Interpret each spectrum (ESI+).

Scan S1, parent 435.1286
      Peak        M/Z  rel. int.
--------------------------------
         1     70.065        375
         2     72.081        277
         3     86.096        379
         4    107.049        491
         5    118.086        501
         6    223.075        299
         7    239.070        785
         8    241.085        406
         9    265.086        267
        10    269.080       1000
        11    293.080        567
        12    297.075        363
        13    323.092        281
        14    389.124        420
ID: Mass differences fit CH2O2 to 389.124. Fragments with one fitting formula: 118.086 C5H12NO2+, 86.096 C5H12N+, 72.081 C4H10N+, 70.065 C4H8N+. Commonly read as 86.096 (leucine or isoleucine immonium), 70.065 (proline immonium), though other structures fit. Candidate ion formulas, none certain: C22H19N4O6+, score 0.24. RT = 1.6 min

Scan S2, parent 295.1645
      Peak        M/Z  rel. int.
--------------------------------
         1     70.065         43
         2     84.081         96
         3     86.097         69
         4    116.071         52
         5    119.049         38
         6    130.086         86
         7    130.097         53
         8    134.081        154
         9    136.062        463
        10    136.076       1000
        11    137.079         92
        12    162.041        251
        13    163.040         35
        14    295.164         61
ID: Likely H-Tyr-Ile-OH, CCC(C)C(NC(=O)C(N)Cc1ccc(O)cc1)C(=O)O or a close isomer (C15H22N2O4, [M+H]+). Class: Carboxylic acids and derivatives. Confidence 0.79. RT = 1.6 min.
Structure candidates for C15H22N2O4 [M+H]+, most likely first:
- H-Tyr-Leu-OH, CC(C)CC(NC(=O)C(N)Cc1ccc(O)cc1)C(=O)O (11%)
- H-Tyr-Ile-OH, CCC(C)C(NC(=O)C(N)Cc1ccc(O)cc1)C(=O)O (7%)
- something else (82%)
Peak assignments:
- 70.065 = C4H8N+
- 84.081 = C5H10N+
- 86.097 = C5H12N+
- 116.071 = C5H10NO2+ (C10H13NO2 lost)
- 130.086 = C6H12NO2+ (C9H11NO2 lost)
- 134.081 = C5H12NO3+ (C10H11NO lost)
- 136.076 = C8H10NO+ (C7H13NO3 lost)
- 295.164 = C15H23N2O4+ (precursor)

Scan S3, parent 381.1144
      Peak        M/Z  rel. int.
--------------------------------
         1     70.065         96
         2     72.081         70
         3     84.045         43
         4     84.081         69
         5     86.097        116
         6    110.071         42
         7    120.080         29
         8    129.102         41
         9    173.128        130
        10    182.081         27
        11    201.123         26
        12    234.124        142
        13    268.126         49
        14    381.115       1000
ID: Fragments with one fitting formula: 120.080 C8H10N+, 86.097 C5H12N+, 84.081 C5H10N+, 84.045 C4H6NO+, 72.081 C4H10N+, 70.065 C4H8N+. Commonly read as 120.080 (phenylalanine immonium), 86.097 (leucine or isoleucine immonium), 84.081 (lysine or pipecolate immonium), though other structures fit. RT = 1.7 min

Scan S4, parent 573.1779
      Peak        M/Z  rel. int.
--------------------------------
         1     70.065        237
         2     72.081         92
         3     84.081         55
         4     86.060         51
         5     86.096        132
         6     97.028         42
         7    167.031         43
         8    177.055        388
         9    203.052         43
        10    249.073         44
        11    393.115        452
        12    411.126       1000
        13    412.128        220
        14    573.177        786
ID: Mass differences fit C6H10O5 to 411.126, C6H12O6 to 393.115. Fragments with one fitting formula: 86.096 C5H12N+, 86.060 C4H8NO+, 84.081 C5H10N+, 72.081 C4H10N+, 70.065 C4H8N+. Commonly read as 70.065 (proline immonium), though other structures fit. Candidate ion formulas, none certain: C20H33N2O17+, score 0.13. RT = 1.7 min

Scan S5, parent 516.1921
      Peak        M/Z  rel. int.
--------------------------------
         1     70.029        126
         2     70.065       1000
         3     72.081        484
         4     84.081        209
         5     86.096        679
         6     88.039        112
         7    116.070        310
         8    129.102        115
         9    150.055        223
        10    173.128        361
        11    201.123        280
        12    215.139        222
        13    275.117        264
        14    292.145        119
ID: Fragments with one fitting formula: 116.070 C5H10NO2+, 88.039 C3H6NO2+, 86.096 C5H12N+, 84.081 C5H10N+, 72.081 C4H10N+, 70.065 C4H8N+, 70.029 C3H4NO+. Commonly read as 86.096 (leucine or isoleucine immonium), 84.081 (lysine or pipecolate immonium), 70.065 (proline immonium), though other structures fit. RT = 1.7 min

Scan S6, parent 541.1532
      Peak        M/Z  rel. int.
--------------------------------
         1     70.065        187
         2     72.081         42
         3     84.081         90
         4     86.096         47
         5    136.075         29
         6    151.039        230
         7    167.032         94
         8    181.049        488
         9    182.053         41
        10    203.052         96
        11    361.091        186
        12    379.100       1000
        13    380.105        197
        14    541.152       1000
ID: Mass differences fit C6H10O5 to 379.100, C6H12O6 to 361.091. Fragments with one fitting formula: 84.081 C5H10N+, 70.065 C4H8N+. Commonly read as 70.065 (proline immonium), though other structures fit. RT = 1.7 min

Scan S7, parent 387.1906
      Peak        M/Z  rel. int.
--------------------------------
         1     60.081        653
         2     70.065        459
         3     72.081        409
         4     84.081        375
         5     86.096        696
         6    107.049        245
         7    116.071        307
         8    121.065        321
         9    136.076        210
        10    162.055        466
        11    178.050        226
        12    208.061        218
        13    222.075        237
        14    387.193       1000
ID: C21H27N2O5+; most likely C21H27N2O5 as [M]+. No structure assigned. Class: Carboxylic acids and derivatives. Confidence 0.89. RT = 1.7 min.
Structure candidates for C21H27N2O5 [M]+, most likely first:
- C[N+](C)(C)C(Cc1ccc(O)cc1)C(=O)NC(Cc1ccc(O)cc1)C(=O)O (in silico) (22%)
- something else (78%)
Peak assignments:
- 60.081 = C3H10N+
- 70.065 = C4H8N+
- 72.081 = C4H10N+
- 84.081 = C5H10N+
- 86.096 = C5H12N+
- 107.049 = C7H7O+
- 116.071 = C5H10NO2+
- 121.065 = C8H9O+
- 136.076 = C8H10NO+
- 162.055 = C9H8NO2+
- 178.050 = C9H8NO3+
- 208.061 = C10H10NO4+ (C11H17NO lost)
- 222.075 = C11H12NO4+ (C10H15NO lost)
- 387.193 = C21H27N2O5+ (precursor)

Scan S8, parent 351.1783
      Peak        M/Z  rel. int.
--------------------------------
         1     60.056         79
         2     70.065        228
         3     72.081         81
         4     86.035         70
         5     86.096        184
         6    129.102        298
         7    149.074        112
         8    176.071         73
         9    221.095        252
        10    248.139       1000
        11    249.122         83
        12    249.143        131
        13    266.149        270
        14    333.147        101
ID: Fragments with one fitting formula: 86.096 C5H12N+, 72.081 C4H10N+, 70.065 C4H8N+. Commonly read as 86.096 (leucine or isoleucine immonium), 70.065 (proline immonium), though other structures fit. RT = 1.7 min

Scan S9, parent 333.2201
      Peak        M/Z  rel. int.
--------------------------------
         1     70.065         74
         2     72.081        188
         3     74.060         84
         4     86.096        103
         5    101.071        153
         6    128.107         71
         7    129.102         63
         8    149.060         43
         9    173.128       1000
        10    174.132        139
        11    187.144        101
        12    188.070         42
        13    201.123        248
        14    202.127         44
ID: [M+H]+ of C15H29N3O5; a weak lead is Thr-Val-Ile, CCC(C)C(NC(=O)C(NC(=O)C(N)C(C)O)C(C)C)C(=O)O or something close to it. What was isolated is the M+1 isotope of that ion. Confidence 0.51. RT = 1.7 min

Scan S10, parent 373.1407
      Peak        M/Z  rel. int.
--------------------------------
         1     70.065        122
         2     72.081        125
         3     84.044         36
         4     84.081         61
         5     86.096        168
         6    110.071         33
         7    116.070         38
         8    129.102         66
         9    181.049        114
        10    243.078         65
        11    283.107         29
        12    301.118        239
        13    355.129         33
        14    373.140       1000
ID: Mass differences fit H2O to 355.129. Fragments with one fitting formula: 116.070 C5H10NO2+, 86.096 C5H12N+, 84.081 C5H10N+, 84.044 C4H6NO+, 72.081 C4H10N+, 70.065 C4H8N+. Commonly read as 86.096 (leucine or isoleucine immonium), 84.081 (lysine or pipecolate immonium), 70.065 (proline immonium), though other structures fit. Candidate ion formulas, none certain: C19H21N2O6+, score 0.17. RT = 1.8 min

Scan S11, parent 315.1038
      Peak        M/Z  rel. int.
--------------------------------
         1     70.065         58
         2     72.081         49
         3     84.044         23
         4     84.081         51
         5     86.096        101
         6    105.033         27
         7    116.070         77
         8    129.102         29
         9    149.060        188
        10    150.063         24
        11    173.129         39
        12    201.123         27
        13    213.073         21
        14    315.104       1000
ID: Fragments with one fitting formula: 86.096 C5H12N+, 84.081 C5H10N+, 84.044 C4H6NO+, 72.081 C4H10N+, 70.065 C4H8N+. Commonly read as 86.096 (leucine or isoleucine immonium), 84.081 (lysine or pipecolate immonium), 70.065 (proline immonium), though other structures fit. RT = 1.8 min

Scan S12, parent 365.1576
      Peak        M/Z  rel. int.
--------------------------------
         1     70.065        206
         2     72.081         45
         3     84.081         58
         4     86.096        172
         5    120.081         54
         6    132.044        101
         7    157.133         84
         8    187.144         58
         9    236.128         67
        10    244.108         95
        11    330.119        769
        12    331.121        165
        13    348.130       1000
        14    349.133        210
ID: Mass differences fit NH3 to 348.130. Fragments with one fitting formula: 120.081 C8H10N+, 86.096 C5H12N+, 84.081 C5H10N+, 70.065 C4H8N+. Commonly read as 86.096 (leucine or isoleucine immonium), 70.065 (proline immonium), though other structures fit. Candidate ion formulas, none certain: C18H22N4NaO3+, score 0.30. RT = 1.8 min

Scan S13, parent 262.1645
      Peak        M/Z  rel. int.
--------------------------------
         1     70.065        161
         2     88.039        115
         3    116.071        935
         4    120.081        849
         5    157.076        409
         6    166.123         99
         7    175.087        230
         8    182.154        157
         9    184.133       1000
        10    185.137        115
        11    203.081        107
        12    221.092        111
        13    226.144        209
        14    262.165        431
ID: C12H24NO5+; most likely C12H23NO5 as [M+H]+. No structure assigned. Confidence 0.76. RT = 1.8 min.
Peak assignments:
- 70.065 = C4H8N+ (C8H16O5 lost)
- 88.039 = C3H6NO2+ (C9H18O3 lost)
- 116.071 = C5H10NO2+ (C7H14O3 lost)
- 120.081 = C8H10N+ (C4H14O5 lost)
- 166.123 = C10H16NO+ (C2H8O4 lost)
- 182.154 = C11H20NO+ (CH4O4 lost)
- 184.133 = C10H18NO2+ (C2H6O3 lost)
- 226.144 = C12H20NO3+ (2 H2O lost)
- 262.165 = C12H24NO5+ (precursor)

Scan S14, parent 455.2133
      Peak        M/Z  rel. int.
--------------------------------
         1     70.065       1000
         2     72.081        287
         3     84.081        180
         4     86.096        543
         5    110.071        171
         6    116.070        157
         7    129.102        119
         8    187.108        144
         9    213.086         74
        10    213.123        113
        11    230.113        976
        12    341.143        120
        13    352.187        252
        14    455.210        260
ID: Best ion formula, uncertain: C20H31N4O8+. This spectrum alone may not be enough to confirm it. Confidence 0.56. RT = 1.8 min.
Peak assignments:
- 70.065 = C4H8N+
- 72.081 = C4H10N+
- 84.081 = C5H10N+
- 86.096 = C5H12N+
- 110.071 = C5H8N3+
- 116.070 = C5H10NO2+
- 129.102 = C6H13N2O+
- 187.108 = C8H15N2O3+
- 213.086 = C9H13N2O4+
- 213.123 = C10H17N2O3+
- 230.113 = C9H16N3O4+
- 352.187 = C17H26N3O5+ (C3H5NO3 lost)
- 455.210 = C20H31N4O8+ (precursor)

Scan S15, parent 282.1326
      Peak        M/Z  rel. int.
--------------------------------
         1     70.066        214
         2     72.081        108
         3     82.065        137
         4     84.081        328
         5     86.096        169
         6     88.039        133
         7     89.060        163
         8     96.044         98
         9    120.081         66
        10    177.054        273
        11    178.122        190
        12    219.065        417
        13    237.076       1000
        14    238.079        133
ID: Best ion formula, uncertain: C14H20NO5+. A better scan would help confirm this. Confidence 0.86. RT = 1.8 min.
Peak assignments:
- 70.066 = C4H8N+
- 72.081 = C4H10N+
- 82.065 = C5H8N+
- 84.081 = C5H10N+ (C9H10O5 lost)
- 86.096 = C5H12N+ (C9H8O5 lost)
- 88.039 = C3H6NO2+ (C11H14O3 lost)
- 89.060 = C4H9O2+ (C10H11NO3 lost)
- 96.044 = C5H6NO+ (C9H14O4 lost)
- 120.081 = C8H10N+ (C6H10O5 lost)
- 177.054 = C10H9O3+ (C4H11NO2 lost)
- 178.122 = C11H16NO+ (C3H4O4 lost)
- 219.065 = C12H11O4+ (C2H9NO lost)
- 237.076 = C12H13O5+ (C2H7N lost)

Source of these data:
Species: Mus musculus
Acquired on: Q Exactive
Method: C18 UHPLC, Q Exactive, positive mode
Strain: C57BL/6N
Material: feces
Dataset: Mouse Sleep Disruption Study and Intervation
Keywords: Sleep Disruption
